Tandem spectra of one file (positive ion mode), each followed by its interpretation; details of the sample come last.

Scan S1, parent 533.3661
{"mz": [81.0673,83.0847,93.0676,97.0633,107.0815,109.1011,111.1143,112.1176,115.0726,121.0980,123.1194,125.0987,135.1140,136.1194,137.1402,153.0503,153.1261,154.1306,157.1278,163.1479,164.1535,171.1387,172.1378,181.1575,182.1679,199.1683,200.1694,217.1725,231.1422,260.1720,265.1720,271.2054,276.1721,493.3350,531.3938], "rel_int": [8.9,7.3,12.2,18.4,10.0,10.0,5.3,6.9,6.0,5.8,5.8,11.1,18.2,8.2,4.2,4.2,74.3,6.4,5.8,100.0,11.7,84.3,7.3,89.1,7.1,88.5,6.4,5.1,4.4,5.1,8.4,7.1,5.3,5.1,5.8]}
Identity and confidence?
[M+H]+ of C28H52O9; a weak lead is CCCCCCCCCC(CC(=O)OC(CCCCCCC)CC(=O)O)OC1OC(C)C(O)C(O)C1O or something close to it. Class: Fatty Acyls. Estimated probability 0.52. It comes off at 5.8 min.
Fragment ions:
- 83.0847 C6H11+
- 97.0633 C6H9O+
- 109.1011 C8H13+
- 153.1261 C10H17O+
- 163.1479 C12H19+
- 171.1387 C10H19O2+
- 181.1575 C12H21O+
- 199.1683 C12H23O2+
- 271.2054 C19H27O+
- 493.3350 C25H49O9+
Structure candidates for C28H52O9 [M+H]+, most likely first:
- CCCCCCCCCC(CC(=O)OC(CCCCCCC)CC(=O)O)OC1OC(C)C(O)C(O)C1O: 0.26
- CCCCCCCCCC(CC(=O)O)OC(=O)CC(CCCCCCC)OC1OC(C)C(O)C(O)C1O: 0.18
- none of these: 0.56

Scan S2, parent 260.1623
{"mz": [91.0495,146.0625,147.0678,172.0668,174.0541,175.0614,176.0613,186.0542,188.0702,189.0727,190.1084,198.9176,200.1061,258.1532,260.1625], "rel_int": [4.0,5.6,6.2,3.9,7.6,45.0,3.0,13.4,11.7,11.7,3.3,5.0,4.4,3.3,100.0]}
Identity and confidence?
C16H22NO2+; most likely C16H21NO2 as [M+H]+. No structure assigned. Estimated probability 0.77. It comes off at 5.6 min.
Fragment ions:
- 174.0541 C10H8NO2+
- 188.0702 C11H10NO2+
- 200.1061 C13H14NO+
- 260.1625 C16H22NO2+ precursor
Structure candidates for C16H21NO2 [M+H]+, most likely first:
- 2-heptyl-3-hydroxy-4(1H)-Quinolone, CCCCCCCc1nc2ccccc2c(O)c1O: 0.18
- none of these: 0.82

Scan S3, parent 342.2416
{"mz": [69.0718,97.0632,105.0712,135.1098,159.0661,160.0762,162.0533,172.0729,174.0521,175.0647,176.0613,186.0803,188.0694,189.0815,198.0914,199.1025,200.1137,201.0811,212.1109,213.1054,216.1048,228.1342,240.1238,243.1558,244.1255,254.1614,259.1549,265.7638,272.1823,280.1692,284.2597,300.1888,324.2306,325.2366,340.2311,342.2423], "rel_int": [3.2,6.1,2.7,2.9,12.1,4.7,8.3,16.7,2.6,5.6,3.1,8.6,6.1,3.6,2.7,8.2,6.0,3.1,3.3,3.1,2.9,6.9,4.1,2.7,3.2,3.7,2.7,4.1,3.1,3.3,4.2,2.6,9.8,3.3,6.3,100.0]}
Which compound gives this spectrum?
Best ion formula, uncertain: C22H32NO2+. A better scan would help confirm this. It comes off at 5.6 min.

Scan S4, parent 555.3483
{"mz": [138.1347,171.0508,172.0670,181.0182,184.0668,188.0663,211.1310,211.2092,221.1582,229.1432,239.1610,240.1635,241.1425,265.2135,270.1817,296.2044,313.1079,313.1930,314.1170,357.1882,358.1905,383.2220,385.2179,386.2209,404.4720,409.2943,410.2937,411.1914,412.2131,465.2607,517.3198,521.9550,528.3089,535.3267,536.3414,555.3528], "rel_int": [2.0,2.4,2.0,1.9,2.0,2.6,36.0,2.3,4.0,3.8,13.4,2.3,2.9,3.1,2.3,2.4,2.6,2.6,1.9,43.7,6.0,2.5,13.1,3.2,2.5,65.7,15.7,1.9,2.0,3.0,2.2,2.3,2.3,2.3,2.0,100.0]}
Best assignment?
[M+Na]+ of C28H52O9; a weak lead is CCCCCCCCCC(CC(=O)O)OC(=O)CC(CCCCCCC)OC1OC(C)C(O)C(O)C1O or something close to it. Class: Fatty Acyls. Estimated probability 0.52. It comes off at 5.7 min.
Fragment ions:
- 239.1610 C12H24NaO3+
- 555.3528 C28H52NaO9+ precursor
Structure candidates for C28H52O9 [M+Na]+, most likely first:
- CCCCCCCCCC(CC(=O)O)OC(=O)CC(CCCCCCC)OC1OC(C)C(O)C(O)C1O: 0.40
- CCCCCCCCCC(CC(=O)OC(CCCCCCC)CC(=O)O)OC1OC(C)C(O)C(O)C1O: 0.15
- none of these: 0.45

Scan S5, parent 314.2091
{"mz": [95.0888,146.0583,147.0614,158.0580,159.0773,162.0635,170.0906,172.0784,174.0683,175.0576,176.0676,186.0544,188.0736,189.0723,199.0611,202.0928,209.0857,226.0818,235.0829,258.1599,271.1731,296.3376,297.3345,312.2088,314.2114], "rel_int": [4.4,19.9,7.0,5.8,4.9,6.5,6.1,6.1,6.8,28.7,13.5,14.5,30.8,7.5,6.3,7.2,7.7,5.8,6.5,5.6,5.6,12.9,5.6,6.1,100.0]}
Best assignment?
Best ion formula, uncertain: C20H28NO2+. It comes off at 5.7 min.

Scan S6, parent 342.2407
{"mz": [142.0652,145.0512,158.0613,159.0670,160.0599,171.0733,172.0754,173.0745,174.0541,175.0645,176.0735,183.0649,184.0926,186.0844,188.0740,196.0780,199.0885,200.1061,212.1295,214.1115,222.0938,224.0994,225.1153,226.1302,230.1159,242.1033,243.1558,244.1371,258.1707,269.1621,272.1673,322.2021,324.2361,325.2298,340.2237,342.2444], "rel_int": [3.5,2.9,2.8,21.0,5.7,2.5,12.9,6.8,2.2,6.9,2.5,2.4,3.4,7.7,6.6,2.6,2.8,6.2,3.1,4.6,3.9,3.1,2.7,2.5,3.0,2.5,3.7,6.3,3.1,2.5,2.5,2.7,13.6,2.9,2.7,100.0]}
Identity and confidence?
Best ion formula, uncertain: C22H32NO2+. A better scan would help confirm this. It comes off at 5.6 min.

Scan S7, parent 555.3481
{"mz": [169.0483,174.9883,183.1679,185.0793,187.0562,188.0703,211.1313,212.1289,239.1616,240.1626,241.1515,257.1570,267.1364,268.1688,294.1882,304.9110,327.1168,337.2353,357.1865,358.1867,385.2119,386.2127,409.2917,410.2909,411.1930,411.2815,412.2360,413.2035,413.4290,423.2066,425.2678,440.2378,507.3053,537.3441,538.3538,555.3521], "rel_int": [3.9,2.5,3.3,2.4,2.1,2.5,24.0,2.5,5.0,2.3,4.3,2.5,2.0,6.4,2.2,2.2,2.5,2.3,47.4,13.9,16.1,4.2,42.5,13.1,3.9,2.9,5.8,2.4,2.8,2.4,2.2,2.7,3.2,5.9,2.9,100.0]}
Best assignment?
[M+Na]+ of C28H52O9; a weak lead is CCCCCCCCCC(CC(=O)O)OC(=O)CC(CCCCCCC)OC1OC(C)C(O)C(O)C1O or something close to it. Class: Fatty Acyls. Estimated probability 0.51. It comes off at 5.8 min.
Fragment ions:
- 174.9883 C5H3O7+
- 409.2917 C22H42NaO5+
- 537.3441 C28H50NaO8+
- 555.3521 C28H52NaO9+ precursor
Structure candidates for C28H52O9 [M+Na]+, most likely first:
- CCCCCCCCCC(CC(=O)O)OC(=O)CC(CCCCCCC)OC1OC(C)C(O)C(O)C1O: 0.33
- CCCCCCCCCC(CC(=O)OC(CCCCCCC)CC(=O)O)OC1OC(C)C(O)C(O)C1O: 0.13
- none of these: 0.54

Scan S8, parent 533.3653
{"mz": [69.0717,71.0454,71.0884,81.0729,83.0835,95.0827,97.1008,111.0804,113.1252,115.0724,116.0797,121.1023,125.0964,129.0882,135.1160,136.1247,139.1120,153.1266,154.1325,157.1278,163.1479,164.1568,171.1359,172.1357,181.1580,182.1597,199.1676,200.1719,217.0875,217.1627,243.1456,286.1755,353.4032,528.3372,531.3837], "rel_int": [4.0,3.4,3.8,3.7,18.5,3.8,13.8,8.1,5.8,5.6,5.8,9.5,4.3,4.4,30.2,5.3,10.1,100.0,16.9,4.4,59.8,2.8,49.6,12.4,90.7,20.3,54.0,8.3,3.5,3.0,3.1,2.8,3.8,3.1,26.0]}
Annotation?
[M+H]+ of C28H52O9; a weak lead is CCCCCCCCCC(CC(=O)OC(CCCCCCC)CC(=O)O)OC1OC(C)C(O)C(O)C1O or something close to it. Estimated probability 0.52. It comes off at 5.7 min.
Fragment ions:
- 97.1008 C7H13+
- 111.0804 C7H11O+
- 121.1023 C9H13+
- 125.0964 C8H13O+
- 135.1160 C10H15+
- 139.1120 C9H15O+
- 153.1266 C10H17O+
- 163.1479 C12H19+
- 171.1359 C10H19O2+
- 181.1580 C12H21O+
- 199.1676 C12H23O2+
Structure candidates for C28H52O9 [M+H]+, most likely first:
- CCCCCCCCCC(CC(=O)OC(CCCCCCC)CC(=O)O)OC1OC(C)C(O)C(O)C1O: 0.26
- CCCCCCCCCC(CC(=O)O)OC(=O)CC(CCCCCCC)OC1OC(C)C(O)C(O)C1O: 0.18
- none of these: 0.56

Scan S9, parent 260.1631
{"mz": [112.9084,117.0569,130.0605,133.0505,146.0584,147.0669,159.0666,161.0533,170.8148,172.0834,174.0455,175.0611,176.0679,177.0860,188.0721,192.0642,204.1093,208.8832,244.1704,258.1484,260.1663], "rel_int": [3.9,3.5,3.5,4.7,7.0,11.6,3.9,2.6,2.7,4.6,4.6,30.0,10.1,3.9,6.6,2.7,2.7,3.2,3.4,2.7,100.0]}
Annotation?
Likely 2-heptyl-3-hydroxy-4(1H)-Quinolone, CCCCCCCc1nc2ccccc2c(O)c1O (C16H21NO2, [M+H]+). Class: Quinolines and derivatives. Estimated probability 0.78. It comes off at 5.7 min.
Fragment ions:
- 146.0584 C9H8NO+
- 188.0721 C11H10NO2+
- 260.1663 C16H22NO2+ precursor
Structure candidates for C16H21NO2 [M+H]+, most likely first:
- 2-heptyl-3-hydroxy-4(1H)-Quinolone, CCCCCCCc1nc2ccccc2c(O)c1O: 0.78
- none of these: 0.22

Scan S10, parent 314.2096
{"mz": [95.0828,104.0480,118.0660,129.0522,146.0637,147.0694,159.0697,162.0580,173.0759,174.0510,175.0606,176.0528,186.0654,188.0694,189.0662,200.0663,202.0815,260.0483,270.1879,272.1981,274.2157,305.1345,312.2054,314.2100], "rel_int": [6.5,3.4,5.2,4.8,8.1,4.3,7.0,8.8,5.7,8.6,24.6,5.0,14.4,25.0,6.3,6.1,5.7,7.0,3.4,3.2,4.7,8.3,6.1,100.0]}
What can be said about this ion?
Best ion formula, uncertain: C20H28NO2+. It comes off at 5.6 min.

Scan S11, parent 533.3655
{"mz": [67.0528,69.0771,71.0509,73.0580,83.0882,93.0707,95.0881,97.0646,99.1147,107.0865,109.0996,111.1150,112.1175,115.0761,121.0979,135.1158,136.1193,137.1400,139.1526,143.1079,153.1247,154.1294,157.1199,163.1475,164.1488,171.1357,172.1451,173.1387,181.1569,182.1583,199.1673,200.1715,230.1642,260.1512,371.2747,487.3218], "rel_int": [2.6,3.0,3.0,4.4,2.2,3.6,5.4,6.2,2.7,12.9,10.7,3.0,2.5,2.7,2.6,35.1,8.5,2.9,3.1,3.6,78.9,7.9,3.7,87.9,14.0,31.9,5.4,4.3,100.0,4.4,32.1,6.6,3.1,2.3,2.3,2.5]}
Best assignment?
[M+H]+ of C28H52O9; a weak lead is CCCCCCCCCC(CC(=O)OC(CCCCCCC)CC(=O)O)OC1OC(C)C(O)C(O)C1O or something close to it. Class: Fatty Acyls. A better scan would help confirm this. Estimated probability 0.52. It comes off at 5.8 min.
Fragment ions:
- 97.0646 C6H9O+
- 107.0865 C8H11+
- 109.0996 C8H13+
- 135.1158 C10H15+
- 163.1475 C12H19+
- 181.1569 C12H21O+
- 199.1673 C12H23O2+
Structure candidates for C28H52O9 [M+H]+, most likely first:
- CCCCCCCCCC(CC(=O)OC(CCCCCCC)CC(=O)O)OC1OC(C)C(O)C(O)C1O: 0.24
- CCCCCCCCCC(CC(=O)O)OC(=O)CC(CCCCCCC)OC1OC(C)C(O)C(O)C1O: 0.17
- none of these: 0.59

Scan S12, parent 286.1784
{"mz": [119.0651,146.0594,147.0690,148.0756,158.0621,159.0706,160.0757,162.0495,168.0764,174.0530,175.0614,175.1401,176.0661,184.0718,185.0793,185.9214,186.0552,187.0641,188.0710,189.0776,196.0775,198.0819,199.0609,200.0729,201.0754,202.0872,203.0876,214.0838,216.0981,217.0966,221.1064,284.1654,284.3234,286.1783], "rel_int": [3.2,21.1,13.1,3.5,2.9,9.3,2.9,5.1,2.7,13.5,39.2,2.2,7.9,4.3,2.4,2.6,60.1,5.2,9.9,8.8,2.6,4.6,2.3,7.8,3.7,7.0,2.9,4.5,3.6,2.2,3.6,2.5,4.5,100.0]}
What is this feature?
Probably not a sample metabolite as such: calcium adduct ion, CaC15H29NNa+. Estimated probability 0.79. It comes off at 5.8 min.

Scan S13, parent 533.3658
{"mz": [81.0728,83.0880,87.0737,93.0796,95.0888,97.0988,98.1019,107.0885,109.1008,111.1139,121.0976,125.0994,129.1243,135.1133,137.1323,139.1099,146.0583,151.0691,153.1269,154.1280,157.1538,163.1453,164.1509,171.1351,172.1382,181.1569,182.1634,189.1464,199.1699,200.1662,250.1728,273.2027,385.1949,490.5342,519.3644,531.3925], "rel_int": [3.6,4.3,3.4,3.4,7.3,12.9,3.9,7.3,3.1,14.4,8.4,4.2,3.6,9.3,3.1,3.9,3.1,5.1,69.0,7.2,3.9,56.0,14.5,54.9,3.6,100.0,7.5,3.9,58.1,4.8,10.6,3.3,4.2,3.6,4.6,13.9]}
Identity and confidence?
[M+H]+ of C28H52O9; a weak lead is CCCCCCCCCC(CC(=O)OC(CCCCCCC)CC(=O)O)OC1OC(C)C(O)C(O)C1O or something close to it. Class: Fatty Acyls. Estimated probability 0.52. It comes off at 5.7 min.
Fragment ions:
- 153.1269 C10H17O+
- 181.1569 C12H21O+
- 199.1699 C12H23O2+
Structure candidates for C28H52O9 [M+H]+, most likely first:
- CCCCCCCCCC(CC(=O)OC(CCCCCCC)CC(=O)O)OC1OC(C)C(O)C(O)C1O: 0.26
- CCCCCCCCCC(CC(=O)O)OC(=O)CC(CCCCCCC)OC1OC(C)C(O)C(O)C1O: 0.18
- none of these: 0.56

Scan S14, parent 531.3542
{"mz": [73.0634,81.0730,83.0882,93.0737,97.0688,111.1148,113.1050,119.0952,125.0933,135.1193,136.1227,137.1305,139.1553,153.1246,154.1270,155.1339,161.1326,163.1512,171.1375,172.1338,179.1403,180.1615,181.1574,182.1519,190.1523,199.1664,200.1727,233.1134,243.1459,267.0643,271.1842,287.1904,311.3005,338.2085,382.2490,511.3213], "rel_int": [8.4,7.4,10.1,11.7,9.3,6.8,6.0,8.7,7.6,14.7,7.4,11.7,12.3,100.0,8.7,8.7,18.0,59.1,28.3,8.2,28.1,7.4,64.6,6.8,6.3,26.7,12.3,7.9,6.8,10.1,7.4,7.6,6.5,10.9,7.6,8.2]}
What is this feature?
Best ion formula, uncertain: C28H51O9+. A better scan would help confirm this. Some main peaks are unassigned, so the spectrum may be mixed. It comes off at 5.6 min.

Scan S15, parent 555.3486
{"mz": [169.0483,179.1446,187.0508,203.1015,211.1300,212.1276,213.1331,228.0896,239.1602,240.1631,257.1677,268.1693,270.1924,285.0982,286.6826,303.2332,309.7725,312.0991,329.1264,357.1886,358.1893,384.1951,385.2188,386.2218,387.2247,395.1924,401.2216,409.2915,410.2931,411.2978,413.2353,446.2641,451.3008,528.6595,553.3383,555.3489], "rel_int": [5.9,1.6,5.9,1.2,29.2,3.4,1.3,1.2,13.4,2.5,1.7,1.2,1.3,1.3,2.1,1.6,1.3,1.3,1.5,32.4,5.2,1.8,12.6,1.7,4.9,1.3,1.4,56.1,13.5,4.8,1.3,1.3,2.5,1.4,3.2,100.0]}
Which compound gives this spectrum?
[M+Na]+ of C28H52O9; a weak lead is CCCCCCCCCC(CC(=O)O)OC(=O)CC(CCCCCCC)OC1OC(C)C(O)C(O)C1O or something close to it. Class: Fatty Acyls. Estimated probability 0.52. It comes off at 5.7 min.
Fragment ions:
- 211.1300 C10H20NaO3+
- 239.1602 C12H24NaO3+
- 409.2915 C22H42NaO5+
- 555.3489 C28H52NaO9+ precursor
Structure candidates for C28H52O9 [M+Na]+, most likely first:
- CCCCCCCCCC(CC(=O)O)OC(=O)CC(CCCCCCC)OC1OC(C)C(O)C(O)C1O: 0.40
- CCCCCCCCCC(CC(=O)OC(CCCCCCC)CC(=O)O)OC1OC(C)C(O)C(O)C1O: 0.15
- none of these: 0.45

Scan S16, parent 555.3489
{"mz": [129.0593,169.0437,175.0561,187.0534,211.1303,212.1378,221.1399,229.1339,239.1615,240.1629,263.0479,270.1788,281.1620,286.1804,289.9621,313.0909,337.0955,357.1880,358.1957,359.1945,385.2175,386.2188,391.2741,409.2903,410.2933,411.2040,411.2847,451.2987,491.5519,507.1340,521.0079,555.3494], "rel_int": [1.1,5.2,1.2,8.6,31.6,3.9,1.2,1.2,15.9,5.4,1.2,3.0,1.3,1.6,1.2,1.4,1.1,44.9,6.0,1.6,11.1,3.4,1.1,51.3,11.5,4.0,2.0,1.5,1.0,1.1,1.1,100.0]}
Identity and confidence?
[M+Na]+ of C28H52O9; a weak lead is CCCCCCCCCC(CC(=O)O)OC(=O)CC(CCCCCCC)OC1OC(C)C(O)C(O)C1O or something close to it. Class: Fatty Acyls. Estimated probability 0.52. It comes off at 5.8 min.
Fragment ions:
- 409.2903 C22H42NaO5+
- 555.3494 C28H52NaO9+ precursor
Structure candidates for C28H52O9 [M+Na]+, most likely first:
- CCCCCCCCCC(CC(=O)O)OC(=O)CC(CCCCCCC)OC1OC(C)C(O)C(O)C1O: 0.40
- CCCCCCCCCC(CC(=O)OC(CCCCCCC)CC(=O)O)OC1OC(C)C(O)C(O)C1O: 0.15
- none of these: 0.45

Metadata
Organism: Pseudomonas aeruginosa
MS platform: microTOF LC
Study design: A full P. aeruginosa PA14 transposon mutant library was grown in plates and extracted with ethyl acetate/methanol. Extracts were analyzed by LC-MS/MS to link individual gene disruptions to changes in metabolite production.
Strain: PA14
Genotype: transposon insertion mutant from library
Extract: ethyl acetate/methanol
Project: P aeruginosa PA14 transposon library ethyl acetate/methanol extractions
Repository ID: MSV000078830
